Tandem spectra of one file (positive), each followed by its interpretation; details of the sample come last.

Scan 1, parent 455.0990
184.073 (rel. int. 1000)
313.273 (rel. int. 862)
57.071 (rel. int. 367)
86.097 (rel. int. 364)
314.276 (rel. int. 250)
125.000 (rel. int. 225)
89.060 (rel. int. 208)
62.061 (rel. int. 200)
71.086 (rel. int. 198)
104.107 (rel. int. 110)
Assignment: Fragments with one fitting formula: 104.107 C5H14NO+, 89.060 C4H9O2+, 86.097 C5H12N+, 71.086 C5H11+, 62.061 C2H8NO+, 57.071 C4H9+. Possible markers: 89.060 (polyethylene glycol unit). RT 6.6 min.

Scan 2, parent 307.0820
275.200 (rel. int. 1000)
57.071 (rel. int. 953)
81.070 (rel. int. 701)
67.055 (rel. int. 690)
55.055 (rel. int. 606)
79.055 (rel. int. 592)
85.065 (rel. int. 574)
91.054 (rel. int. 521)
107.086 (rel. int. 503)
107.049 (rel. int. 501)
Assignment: Fragments with one fitting formula: 107.086 C8H11+, 91.054 C7H7+, 81.070 C6H9+, 79.055 C6H7+, 67.055 C5H7+, 57.071 C4H9+, 55.055 C4H7+. Possible markers: 91.054 (benzyl or tropylium). RT 6.6 min.

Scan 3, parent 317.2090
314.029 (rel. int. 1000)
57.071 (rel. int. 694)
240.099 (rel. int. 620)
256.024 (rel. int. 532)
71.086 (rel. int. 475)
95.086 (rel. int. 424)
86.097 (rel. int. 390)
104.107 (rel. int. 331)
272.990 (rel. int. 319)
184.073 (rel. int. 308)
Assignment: Fragments with one fitting formula: 104.107 C5H14NO+, 95.086 C7H11+, 86.097 C5H12N+, 71.086 C5H11+, 57.071 C4H9+. Possible markers: 104.107 (choline). RT 6.6 min.

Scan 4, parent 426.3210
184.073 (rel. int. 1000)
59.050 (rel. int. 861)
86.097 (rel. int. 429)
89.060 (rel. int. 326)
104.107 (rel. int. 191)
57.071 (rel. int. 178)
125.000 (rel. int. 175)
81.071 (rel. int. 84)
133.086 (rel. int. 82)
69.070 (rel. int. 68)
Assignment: Fragments with one fitting formula: 104.107 C5H14NO+, 89.060 C4H9O2+, 86.097 C5H12N+, 81.071 C6H9+, 69.070 C5H9+, 59.050 C3H7O+, 57.071 C4H9+. Possible markers: 104.107 (choline), 89.060 (polyethylene glycol unit). RT 6.6 min.

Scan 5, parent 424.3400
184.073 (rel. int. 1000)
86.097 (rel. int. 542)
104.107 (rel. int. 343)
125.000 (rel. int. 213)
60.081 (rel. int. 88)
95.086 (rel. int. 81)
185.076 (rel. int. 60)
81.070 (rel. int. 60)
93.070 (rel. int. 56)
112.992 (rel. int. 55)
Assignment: Fragments with one fitting formula: 104.107 C5H14NO+, 95.086 C7H11+, 93.070 C7H9+, 86.097 C5H12N+, 81.070 C6H9+, 60.081 C3H10N+. Possible markers: 104.107 (choline). RT 6.6 min.

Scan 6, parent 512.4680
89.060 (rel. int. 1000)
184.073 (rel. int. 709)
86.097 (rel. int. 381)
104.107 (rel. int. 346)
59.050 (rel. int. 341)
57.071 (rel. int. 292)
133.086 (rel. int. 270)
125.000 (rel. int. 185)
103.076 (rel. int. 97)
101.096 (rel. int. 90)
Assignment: Fragments with one fitting formula: 104.107 C5H14NO+, 89.060 C4H9O2+, 86.097 C5H12N+, 59.050 C3H7O+, 57.071 C4H9+. Possible markers: 104.107 (choline), 89.060 (polyethylene glycol unit). RT 6.6 min.

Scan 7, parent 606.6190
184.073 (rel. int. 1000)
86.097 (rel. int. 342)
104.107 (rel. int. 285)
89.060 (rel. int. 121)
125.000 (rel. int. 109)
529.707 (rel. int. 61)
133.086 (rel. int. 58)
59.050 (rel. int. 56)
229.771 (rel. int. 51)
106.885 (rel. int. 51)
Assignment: Fragments with one fitting formula: 104.107 C5H14NO+, 89.060 C4H9O2+, 86.097 C5H12N+, 59.050 C3H7O+. Possible markers: 104.107 (choline). RT 6.6 min.

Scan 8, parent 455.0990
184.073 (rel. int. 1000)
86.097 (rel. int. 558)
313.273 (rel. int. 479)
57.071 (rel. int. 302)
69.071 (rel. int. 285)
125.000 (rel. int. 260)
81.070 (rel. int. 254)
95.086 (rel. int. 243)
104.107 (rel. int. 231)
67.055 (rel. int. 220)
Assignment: Fragments with one fitting formula: 104.107 C5H14NO+, 95.086 C7H11+, 86.097 C5H12N+, 81.070 C6H9+, 69.071 C5H9+, 67.055 C5H7+, 57.071 C4H9+. Possible markers: 104.107 (choline). RT 6.6 min.

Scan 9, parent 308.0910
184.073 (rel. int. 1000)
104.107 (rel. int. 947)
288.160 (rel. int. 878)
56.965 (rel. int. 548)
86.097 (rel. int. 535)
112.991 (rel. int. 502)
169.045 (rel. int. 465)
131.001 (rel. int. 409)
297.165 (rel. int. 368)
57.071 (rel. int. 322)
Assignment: Fragments with one fitting formula: 104.107 C5H14NO+, 86.097 C5H12N+, 57.071 C4H9+. Possible markers: 104.107 (choline). RT 6.6 min.

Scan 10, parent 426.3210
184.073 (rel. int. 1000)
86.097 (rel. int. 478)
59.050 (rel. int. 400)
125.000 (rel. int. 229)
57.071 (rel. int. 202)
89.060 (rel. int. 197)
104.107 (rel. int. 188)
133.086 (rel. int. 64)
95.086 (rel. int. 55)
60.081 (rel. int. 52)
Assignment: Fragments with one fitting formula: 104.107 C5H14NO+, 95.086 C7H11+, 89.060 C4H9O2+, 86.097 C5H12N+, 60.081 C3H10N+, 59.050 C3H7O+, 57.071 C4H9+. Possible markers: 104.107 (choline), 89.060 (polyethylene glycol unit). RT 6.6 min.

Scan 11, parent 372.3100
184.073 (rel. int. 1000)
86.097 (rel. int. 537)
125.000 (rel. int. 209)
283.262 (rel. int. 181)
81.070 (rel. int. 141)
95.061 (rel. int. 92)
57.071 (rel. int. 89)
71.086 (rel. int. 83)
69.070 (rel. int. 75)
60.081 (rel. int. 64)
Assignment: Fragments with one fitting formula: 95.061 C5H7N2+, 86.097 C5H12N+, 81.070 C6H9+, 71.086 C5H11+, 69.070 C5H9+, 60.081 C3H10N+, 57.071 C4H9+. RT 6.6 min.

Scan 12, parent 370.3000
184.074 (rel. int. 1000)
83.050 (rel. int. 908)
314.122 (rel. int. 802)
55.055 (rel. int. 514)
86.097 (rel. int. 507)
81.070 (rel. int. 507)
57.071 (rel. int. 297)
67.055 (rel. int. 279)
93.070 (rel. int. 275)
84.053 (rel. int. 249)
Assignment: Fragments with one fitting formula: 93.070 C7H9+, 86.097 C5H12N+, 81.070 C6H9+, 67.055 C5H7+, 57.071 C4H9+, 55.055 C4H7+. RT 6.6 min.

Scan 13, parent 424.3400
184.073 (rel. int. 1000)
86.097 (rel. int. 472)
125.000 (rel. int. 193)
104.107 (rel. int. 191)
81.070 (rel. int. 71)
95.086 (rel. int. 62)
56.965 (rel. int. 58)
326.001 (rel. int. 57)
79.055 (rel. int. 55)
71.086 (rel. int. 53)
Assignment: Fragments with one fitting formula: 104.107 C5H14NO+, 95.086 C7H11+, 86.097 C5H12N+, 81.070 C6H9+, 79.055 C6H7+, 71.086 C5H11+. Possible markers: 104.107 (choline). RT 6.6 min.

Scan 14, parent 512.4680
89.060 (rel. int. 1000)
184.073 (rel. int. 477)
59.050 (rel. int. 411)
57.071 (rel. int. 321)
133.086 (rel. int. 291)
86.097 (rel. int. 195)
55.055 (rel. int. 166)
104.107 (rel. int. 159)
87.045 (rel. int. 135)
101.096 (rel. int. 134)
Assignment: Fragments with one fitting formula: 104.107 C5H14NO+, 89.060 C4H9O2+, 87.045 C4H7O2+, 86.097 C5H12N+, 59.050 C3H7O+, 57.071 C4H9+, 55.055 C4H7+. Possible markers: 104.107 (choline), 89.060 (polyethylene glycol unit). RT 6.6 min.

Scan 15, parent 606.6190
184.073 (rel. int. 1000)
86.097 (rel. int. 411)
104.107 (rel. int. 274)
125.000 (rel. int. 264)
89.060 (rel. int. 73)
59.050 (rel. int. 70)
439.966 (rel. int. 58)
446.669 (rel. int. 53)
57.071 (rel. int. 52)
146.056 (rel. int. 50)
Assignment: Fragments with one fitting formula: 104.107 C5H14NO+, 89.060 C4H9O2+, 86.097 C5H12N+, 59.050 C3H7O+, 57.071 C4H9+. Possible markers: 104.107 (choline). RT 6.6 min.

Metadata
Organism or sample type: Papio
Mass spectrometer: Q Exactive
Preparation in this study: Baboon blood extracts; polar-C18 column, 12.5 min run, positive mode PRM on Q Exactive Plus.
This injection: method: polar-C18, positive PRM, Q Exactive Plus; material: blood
Project: Massive UTEP BB Pos PRM 04192019
